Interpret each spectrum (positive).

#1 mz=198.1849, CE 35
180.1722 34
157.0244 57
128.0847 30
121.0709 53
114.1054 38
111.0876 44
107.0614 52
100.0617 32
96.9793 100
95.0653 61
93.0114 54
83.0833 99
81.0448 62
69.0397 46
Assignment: Ion formula probably C12H24NO+. Much of the strong signal is not assigned to this ion. The spectrum may be mixed. Observed at 3320 s.

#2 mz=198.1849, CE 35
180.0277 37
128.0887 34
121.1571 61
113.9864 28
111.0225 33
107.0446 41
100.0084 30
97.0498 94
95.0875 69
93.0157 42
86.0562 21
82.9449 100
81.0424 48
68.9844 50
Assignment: Ion formula probably C12H24NO+. This spectrum alone may not be enough to confirm it. Much of the strong signal is not assigned to this ion. The spectrum may be mixed. Observed at 3342 s.

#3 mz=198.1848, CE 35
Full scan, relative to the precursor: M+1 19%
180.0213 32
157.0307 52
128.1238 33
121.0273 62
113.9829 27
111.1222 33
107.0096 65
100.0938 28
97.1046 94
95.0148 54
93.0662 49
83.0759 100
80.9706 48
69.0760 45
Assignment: Ion formula probably C12H24NO+. Much of the strong signal is not assigned to this ion. Observed at 3369 s.

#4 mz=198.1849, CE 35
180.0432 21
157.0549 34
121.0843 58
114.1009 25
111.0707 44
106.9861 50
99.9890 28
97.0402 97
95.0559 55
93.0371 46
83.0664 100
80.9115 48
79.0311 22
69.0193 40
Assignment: Ion formula probably C12H24NO+. Much of the strong signal is not assigned to this ion. Observed at 3373 s.

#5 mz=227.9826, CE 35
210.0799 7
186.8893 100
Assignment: Reads as inorganic or metal-containing ion. The spectrum may be mixed. Observed at 3387 s.

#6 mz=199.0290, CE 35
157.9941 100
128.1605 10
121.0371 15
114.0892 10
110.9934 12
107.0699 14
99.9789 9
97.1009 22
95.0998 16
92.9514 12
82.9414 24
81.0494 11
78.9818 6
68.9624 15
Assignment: No confident formula. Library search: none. Observed at 3396 s.

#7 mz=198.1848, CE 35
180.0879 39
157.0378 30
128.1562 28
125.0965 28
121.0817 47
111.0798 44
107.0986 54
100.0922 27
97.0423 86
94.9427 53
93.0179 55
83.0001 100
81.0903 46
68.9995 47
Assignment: Ion formula probably C12H24NO+. Much of the strong signal is not assigned to this ion. The spectrum may be mixed. Observed at 3398 s.

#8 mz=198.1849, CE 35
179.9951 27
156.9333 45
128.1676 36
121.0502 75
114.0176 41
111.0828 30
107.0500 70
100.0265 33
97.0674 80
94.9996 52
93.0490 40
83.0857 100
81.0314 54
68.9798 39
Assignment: Ion formula probably C12H24NO+. Much of the strong signal is not assigned to this ion. The spectrum may be mixed. Observed at 3418 s.

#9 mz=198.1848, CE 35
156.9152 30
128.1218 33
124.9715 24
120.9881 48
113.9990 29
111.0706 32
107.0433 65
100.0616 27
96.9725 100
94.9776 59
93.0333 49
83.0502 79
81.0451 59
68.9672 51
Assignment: Ion formula probably C12H24NO+. A better scan would help confirm this. Much of the strong signal is not assigned to this ion. The spectrum may be mixed. Observed at 3423 s.

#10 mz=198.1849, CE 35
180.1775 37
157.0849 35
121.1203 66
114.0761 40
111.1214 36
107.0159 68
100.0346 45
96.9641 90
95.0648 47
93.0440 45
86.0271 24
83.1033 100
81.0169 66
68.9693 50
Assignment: Ion formula probably C12H24NO+. Much of the strong signal is not assigned to this ion. Observed at 3443 s.

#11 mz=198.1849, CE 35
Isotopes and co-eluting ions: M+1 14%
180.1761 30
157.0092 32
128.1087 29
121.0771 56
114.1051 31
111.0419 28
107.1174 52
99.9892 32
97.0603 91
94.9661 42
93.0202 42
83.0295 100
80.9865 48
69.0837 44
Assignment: Ion formula probably C12H24NO+. Much of the strong signal is not assigned to this ion. Observed at 3445 s.

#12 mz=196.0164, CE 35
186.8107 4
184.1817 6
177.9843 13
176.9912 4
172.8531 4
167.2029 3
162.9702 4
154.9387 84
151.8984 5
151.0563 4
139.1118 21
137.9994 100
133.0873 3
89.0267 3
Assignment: Reads as inorganic or metal-containing ion. The spectrum may be mixed. Observed at 3457 s.

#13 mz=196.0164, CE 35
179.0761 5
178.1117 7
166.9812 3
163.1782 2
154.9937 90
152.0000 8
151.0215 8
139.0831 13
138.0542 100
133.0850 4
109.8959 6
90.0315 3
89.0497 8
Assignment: Reads as inorganic or metal-containing ion. A better scan would help confirm this. Observed at 3459 s.

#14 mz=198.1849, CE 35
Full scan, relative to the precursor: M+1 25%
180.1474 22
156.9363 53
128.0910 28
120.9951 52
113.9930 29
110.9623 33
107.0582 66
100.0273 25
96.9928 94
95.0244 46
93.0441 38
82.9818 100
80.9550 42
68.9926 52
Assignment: No confident formula. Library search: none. Observed at 3468 s.

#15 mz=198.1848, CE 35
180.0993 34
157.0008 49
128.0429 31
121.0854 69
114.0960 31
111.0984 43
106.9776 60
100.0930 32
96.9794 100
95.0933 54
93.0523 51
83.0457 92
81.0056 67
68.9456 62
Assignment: Ion formula probably C12H24NO+. Much of the strong signal is not assigned to this ion. Observed at 3470 s.

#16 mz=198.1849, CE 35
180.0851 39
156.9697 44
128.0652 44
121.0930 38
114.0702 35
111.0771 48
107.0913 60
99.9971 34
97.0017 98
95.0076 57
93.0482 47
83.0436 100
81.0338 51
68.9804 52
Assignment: No confident formula. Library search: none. The spectrum may be mixed. Observed at 3495 s.

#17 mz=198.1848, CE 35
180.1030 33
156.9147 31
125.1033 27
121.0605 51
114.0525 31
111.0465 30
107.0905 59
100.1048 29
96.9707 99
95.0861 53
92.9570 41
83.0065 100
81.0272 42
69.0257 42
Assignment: Ion formula probably C12H24NO+. Much of the strong signal is not assigned to this ion. Observed at 3497 s.

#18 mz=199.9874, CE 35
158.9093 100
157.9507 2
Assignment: Reads as inorganic or metal-containing ion. A better scan would help confirm this. The spectrum may be mixed. Observed at 3509 s.

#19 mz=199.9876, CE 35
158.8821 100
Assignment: Reads as inorganic or metal-containing ion. A better scan would help confirm this. Observed at 3511 s.

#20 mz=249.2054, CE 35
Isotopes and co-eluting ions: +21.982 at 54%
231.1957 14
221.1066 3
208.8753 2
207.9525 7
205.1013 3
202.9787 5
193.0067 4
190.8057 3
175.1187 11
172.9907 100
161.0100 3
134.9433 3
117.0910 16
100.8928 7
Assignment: Losses from the precursor: H2O to 231.1957. Small ions: 117.0910 C6H13O2+. No confident formula. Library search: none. Observed at 3520 s.

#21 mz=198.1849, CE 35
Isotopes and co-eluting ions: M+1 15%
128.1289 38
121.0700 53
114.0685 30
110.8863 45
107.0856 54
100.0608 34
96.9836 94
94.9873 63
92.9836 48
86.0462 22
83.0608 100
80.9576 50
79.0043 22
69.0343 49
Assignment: Ion formula probably C12H24NO+. Much of the strong signal is not assigned to this ion. Observed at 3522 s.

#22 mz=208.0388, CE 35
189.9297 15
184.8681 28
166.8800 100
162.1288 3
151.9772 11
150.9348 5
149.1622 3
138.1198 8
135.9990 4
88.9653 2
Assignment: Reads as inorganic or metal-containing ion. The spectrum may be mixed. Observed at 3534 s.

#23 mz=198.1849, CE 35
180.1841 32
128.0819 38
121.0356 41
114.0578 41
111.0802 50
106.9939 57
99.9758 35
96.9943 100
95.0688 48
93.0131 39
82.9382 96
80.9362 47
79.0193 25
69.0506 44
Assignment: Ion formula probably C12H24NO+. A better scan would help confirm this. Much of the strong signal is not assigned to this ion. Observed at 3542 s.

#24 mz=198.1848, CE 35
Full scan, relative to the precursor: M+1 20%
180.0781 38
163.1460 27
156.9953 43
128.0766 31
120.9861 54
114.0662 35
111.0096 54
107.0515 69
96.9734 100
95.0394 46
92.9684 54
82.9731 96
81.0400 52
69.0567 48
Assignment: Ion formula probably C12H24NO+. A better scan would help confirm this. Much of the strong signal is not assigned to this ion. Observed at 3544 s.

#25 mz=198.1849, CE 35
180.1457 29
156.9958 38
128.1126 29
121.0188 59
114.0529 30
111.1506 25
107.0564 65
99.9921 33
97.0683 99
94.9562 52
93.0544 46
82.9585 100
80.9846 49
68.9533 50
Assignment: Ion formula probably C12H24NO+. Much of the strong signal is not assigned to this ion. Observed at 3569 s.

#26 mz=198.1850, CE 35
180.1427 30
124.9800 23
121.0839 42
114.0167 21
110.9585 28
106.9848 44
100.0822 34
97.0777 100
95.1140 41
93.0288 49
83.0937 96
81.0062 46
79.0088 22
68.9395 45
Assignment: Ion formula probably C12H24NO+. Much of the strong signal is not assigned to this ion. Observed at 3573 s.

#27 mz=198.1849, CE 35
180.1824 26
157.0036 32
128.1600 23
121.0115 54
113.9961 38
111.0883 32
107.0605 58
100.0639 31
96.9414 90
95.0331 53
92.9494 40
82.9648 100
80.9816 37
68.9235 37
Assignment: No confident formula. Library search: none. Observed at 3596 s.

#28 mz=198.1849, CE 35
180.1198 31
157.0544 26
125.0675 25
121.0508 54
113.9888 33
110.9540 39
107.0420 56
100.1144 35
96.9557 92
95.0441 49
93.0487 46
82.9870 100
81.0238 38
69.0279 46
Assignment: No confident formula. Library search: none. Observed at 3598 s.

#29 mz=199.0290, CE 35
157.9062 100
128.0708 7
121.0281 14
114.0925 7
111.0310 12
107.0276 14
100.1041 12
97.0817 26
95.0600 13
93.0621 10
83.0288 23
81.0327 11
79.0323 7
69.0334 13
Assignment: Small ions: 95.0600 C5H7N2+. No confident formula. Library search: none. Observed at 3599 s.

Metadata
MS platform: LTQ-FT (Thermo Fisher Scientific)
Sample metadata: a blank or control run
Dataset: LC-MS analysis of parsley
